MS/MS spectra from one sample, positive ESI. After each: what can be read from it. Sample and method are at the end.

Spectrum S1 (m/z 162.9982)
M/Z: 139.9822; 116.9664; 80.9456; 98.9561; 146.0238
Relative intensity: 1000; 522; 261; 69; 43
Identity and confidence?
Likely inorganic or metal-containing ion. (p = 0.80). tR 1.1 min.

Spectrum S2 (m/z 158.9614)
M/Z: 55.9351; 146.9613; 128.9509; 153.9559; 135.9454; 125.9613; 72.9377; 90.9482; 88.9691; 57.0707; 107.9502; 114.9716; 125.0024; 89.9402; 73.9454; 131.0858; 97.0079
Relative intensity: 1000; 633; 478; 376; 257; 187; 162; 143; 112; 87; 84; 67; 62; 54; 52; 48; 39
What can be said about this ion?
Likely inorganic or metal-containing ion. (p = 0.80). tR 1.2 min.

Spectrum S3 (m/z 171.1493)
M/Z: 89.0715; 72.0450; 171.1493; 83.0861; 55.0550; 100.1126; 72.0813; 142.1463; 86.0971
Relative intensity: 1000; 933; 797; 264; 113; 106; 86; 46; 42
annotation: C3H9N2O+ (C6H10 lost); C3H6NO+ (C6H13N lost); precursor; C6H11+ (C3H8N2O lost); C4H7+; C6H14N+ (C3H5NO lost); C4H10N+ (C5H9NO lost); -; C5H12N+ (C4H7NO lost)
Which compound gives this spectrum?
Likely formula C9H18N2O ([M+H]+, ion C9H19N2O+). (p = 0.89). tR 1.2 min.
Possible structures for C9H18N2O [M+H]+ (probability): 3-Cyclohexyl-1,1-dimethylurea, CN(C)C(=O)NC1CCCCC1: 0.28; something else: 0.72

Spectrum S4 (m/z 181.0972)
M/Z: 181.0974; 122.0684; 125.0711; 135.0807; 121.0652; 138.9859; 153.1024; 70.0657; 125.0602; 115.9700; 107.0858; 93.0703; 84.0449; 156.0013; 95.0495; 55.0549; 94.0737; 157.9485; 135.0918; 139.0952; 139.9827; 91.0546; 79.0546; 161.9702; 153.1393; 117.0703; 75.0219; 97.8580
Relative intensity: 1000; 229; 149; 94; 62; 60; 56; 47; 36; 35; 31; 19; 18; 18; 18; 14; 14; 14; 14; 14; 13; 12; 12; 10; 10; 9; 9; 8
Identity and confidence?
Composition C9H13N2O2+; not identified further. tR 1.1 min.

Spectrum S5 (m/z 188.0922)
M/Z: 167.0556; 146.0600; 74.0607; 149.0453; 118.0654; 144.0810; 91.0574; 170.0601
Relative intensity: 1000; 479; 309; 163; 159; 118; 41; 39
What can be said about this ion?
Likely siloxane background ion. (p = 0.95). tR 1.2 min.

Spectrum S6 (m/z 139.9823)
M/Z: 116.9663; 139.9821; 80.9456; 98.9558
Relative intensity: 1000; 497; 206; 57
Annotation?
Likely inorganic or metal-containing ion. This scan alone may not settle the call. (p = 0.78). tR 1.2 min.

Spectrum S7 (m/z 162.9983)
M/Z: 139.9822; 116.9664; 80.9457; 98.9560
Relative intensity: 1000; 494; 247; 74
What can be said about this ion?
Likely inorganic or metal-containing ion. (p = 0.80). tR 1.2 min.

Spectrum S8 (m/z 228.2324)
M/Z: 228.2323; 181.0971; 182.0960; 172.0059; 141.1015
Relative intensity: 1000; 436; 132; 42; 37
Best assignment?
Best ion formula, uncertain: C14H30NO+. This scan alone may not settle the call. tR 1.2 min.

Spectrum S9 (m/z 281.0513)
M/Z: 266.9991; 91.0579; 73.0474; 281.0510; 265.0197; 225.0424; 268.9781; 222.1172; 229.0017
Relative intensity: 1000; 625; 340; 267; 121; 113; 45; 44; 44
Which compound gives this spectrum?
Likely siloxane background ion. (p = 0.95). tR 1.2 min.

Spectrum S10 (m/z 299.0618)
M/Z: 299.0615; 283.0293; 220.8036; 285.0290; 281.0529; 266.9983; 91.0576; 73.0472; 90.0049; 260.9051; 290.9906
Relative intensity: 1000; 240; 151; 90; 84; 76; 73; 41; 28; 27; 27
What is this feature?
Likely metal adduct ion. (p = 0.52). tR 1.1 min.

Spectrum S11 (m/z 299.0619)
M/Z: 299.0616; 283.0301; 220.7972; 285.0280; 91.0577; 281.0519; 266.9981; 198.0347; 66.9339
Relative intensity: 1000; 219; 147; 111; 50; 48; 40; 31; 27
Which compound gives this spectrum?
Likely metal adduct ion. (p = 0.52). tR 1.2 min.

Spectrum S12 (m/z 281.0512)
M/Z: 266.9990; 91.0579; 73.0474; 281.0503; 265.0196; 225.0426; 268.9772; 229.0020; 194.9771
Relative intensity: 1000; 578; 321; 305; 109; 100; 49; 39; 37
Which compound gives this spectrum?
Likely siloxane background ion. (p = 0.95). tR 1.1 min.

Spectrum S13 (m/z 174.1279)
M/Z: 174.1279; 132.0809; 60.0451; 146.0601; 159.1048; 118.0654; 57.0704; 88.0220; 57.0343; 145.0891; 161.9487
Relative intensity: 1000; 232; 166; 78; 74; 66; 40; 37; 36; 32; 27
annotation: precursor; C9H10N+ (C3H6 lost); -; -; C11H13N+•; C8H8N+ (C4H8 lost); C4H9+; -; -; C10H11N+•; -
Identity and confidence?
[M+H]+ of C12H15N, probably 2,2,4-Trimethyl-1,2-dihydroquinoline, CC1=CC(C)(C)Nc2ccccc21. (p = 0.73). tR 1.2 min.
Possible structures for C12H15N [M+H]+ (probability): 2,2,4-Trimethyl-1,2-dihydroquinoline, CC1=CC(C)(C)Nc2ccccc21: 0.73; something else: 0.27

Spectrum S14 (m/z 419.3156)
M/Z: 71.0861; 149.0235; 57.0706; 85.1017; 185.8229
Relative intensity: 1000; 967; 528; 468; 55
annotation: C5H11+; C8H5O3+; C4H9+; C6H13+; -
What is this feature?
Likely formula C26H42O4 ([M+H]+, ion C26H43O4+). Class: Benzene and substituted derivatives. (p = 0.98). tR 1.2 min.
Possible structures for C26H42O4 [M+H]+ (probability): Diisononyl phthalate, CC(C)CCCCCCOC(=O)c1ccccc1C(=O)OCCCCCCC(C)C: 0.30; Bis(3,5,5-trimethylhexyl) phthalate, CC(CCOC(=O)c1ccccc1C(=O)OCCC(C)CC(C)(C)C)CC(C)(C)C: 0.05; bis(2,4-dimethylheptyl) benzene-1,2-dicarboxylate, CCCC(C)CC(C)COC(=O)c1ccccc1C(=O)OCC(C)CC(C)CCC: 0.03; something else: 0.62

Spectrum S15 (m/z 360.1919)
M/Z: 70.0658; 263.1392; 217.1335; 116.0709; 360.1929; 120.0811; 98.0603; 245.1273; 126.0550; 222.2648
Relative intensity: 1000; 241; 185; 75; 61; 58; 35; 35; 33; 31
annotation: C4H8N+; C14H19N2O3+ (C5H7NO lost); C13H17N2O+; C5H10NO2+; precursor; C8H10N+; -; -; -; -
Which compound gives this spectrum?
[M+H]+ of C19H25N3O4; a weak lead is Pro-Pro-Phe, O=C(O)C(Cc1ccccc1)NC(=O)C1CCCN1C(=O)C1CCCN1 or something close to it. Class: Polypeptides. (p = 0.58). tR 1.2 min.
Possible structures for C19H25N3O4 [M+H]+ (probability): Pro-Pro-Phe, O=C(O)C(Cc1ccccc1)NC(=O)C1CCCN1C(=O)C1CCCN1: 0.58; Pro-Phe-Pro, O=C(NC(Cc1ccccc1)C(=O)N1CCCC1C(=O)O)C1CCCN1: 0.04; something else: 0.38

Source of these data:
Listed for the study as a whole: Botrytis cinerea, Bacillus subtilis
Instrument: Q Exactive HF
Study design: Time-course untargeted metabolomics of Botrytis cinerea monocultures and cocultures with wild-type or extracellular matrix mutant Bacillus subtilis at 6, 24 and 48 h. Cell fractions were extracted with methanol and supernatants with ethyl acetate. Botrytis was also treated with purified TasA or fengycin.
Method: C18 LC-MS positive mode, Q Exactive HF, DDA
Data set: Botrytis-Bacillus - Interaction
